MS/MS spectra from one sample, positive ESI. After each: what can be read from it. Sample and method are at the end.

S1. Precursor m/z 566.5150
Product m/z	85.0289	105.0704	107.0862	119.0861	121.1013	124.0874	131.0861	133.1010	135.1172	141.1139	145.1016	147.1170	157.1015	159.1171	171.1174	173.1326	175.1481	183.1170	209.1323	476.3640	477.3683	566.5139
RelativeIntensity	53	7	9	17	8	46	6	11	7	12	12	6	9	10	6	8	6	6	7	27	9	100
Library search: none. No formula scored well. Low-mass fragments fit 173.1326 C13H17+, 171.1174 C13H15+, 159.1171 C12H15+, 157.1015 C12H13+, 147.1170 C11H15+, 145.1016 C11H13+, 141.1139 C6H13N4+, 135.1172 C10H15+, 133.1010 C10H13+, 131.0861 C10H11+, 124.0874 C6H10N3+, 121.1013 C9H13+, 119.0861 C9H11+, 107.0862 C8H11+, 105.0704 C8H9+, 85.0289 C4H5O2+. Retention time: 17.0 min.

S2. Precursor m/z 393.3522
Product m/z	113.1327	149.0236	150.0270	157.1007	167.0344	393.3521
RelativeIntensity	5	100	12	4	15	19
Best ion formula, uncertain: C29H45+. This scan alone may not settle the call. Much of the strong signal is not assigned to this ion. Retention time: 17.0 min.

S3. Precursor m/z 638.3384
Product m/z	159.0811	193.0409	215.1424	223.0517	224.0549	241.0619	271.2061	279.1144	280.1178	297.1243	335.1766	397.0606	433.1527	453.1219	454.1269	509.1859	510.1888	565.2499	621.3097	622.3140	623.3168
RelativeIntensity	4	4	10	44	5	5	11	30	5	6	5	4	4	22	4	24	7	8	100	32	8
Best ion formula, uncertain: C33H54NO7P2+. Retention time: 17.1 min.

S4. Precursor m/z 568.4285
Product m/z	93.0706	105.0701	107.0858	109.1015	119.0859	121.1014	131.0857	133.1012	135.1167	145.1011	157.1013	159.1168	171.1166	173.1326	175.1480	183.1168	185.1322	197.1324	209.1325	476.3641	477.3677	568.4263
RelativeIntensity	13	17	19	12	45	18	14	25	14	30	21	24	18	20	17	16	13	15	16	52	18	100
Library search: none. No formula scored well. Low-mass fragments fit 173.1326 C13H17+, 159.1168 C12H15+, 157.1013 C12H13+, 145.1011 C11H13+, 135.1167 C10H15+, 133.1012 C10H13+, 131.0857 C10H11+, 121.1014 C9H13+, 119.0859 C9H11+, 109.1015 C8H13+, 107.0858 C8H11+, 105.0701 C8H9+, 93.0706 C7H9+. Retention time: 17.4 min.

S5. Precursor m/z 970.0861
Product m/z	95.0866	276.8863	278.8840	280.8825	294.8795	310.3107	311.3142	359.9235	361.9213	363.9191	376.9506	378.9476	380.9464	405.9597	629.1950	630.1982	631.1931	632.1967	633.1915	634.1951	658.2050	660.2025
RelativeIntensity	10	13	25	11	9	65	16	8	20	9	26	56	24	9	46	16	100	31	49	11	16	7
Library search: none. No formula scored well. Retention time: 16.9 min.

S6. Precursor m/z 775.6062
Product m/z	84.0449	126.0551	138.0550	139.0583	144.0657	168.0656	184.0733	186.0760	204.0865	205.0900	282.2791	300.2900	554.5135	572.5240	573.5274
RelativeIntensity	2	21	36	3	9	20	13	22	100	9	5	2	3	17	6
Ion C42H83N2O10+, likely [M+H]+ of C42H82N2O10; structure open. (p = 0.77). Retention time: 17.4 min.
Structure candidates for C42H82N2O10 [M+H]+, most likely first: CCCCCCCCCCCCCCC(O)C(=O)NC(COC1OC(CO)C(O)C(O)C1NC(C)=O)C(O)C(O)CCCCCCCCCCCC(C)C (in silico): 14%; CCCCCCCCCCCCCCC(O)C(=O)NC(COC1OC(CO)C(O)C(O)C1NC(C)=O)C(O)C(O)CCCCCCCCCCCCCC: 5%; none of these: 81%
Fragment ions: 126.0551 C6H8NO2+; 138.0550 C7H8NO2+; 144.0657 C6H10NO3+; 168.0656 C8H10NO3+; 184.0733 C9H12O4+•; 186.0760 C8H12NO4+; 204.0865 C8H14NO5+; 282.2791 C18H36NO+

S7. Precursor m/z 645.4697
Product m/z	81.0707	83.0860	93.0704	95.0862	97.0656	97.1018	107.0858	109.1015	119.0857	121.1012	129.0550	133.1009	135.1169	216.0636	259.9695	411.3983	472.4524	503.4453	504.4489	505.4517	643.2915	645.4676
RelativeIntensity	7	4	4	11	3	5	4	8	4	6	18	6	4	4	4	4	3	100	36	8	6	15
Best ion formula, uncertain: C37H66NaO7+. (p = 0.52). Retention time: 17.4 min.
Fragment ions: 81.0707 C6H9+; 83.0860 C6H11+; 93.0704 C7H9+; 95.0862 C7H11+; 97.1018 C7H13+; 109.1015 C8H13+; 119.0857 C9H11+; 121.1012 C9H13+; 129.0550 C6H9O3+; 133.1009 C10H13+; 503.4453 C31H60NaO3+; 645.4676 C37H66NaO7+ precursor

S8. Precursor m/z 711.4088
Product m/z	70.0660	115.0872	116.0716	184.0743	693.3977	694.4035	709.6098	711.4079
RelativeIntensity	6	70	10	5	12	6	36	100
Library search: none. No formula scored well. Losses from the precursor: H2O to 693.3977. Low-mass fragments fit 115.0872 C5H11N2O+. Retention time: 17.2 min.

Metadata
Sample origin: Suberea (sponge)
Setting: Solomon Islands
Method: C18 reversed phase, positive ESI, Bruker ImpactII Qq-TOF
Extract: dichloromethane-methanol (1:1)
Material: frozen sponge tissue
Dataset: Mass spec data for marine sponges of disparate phylogeny
Accession: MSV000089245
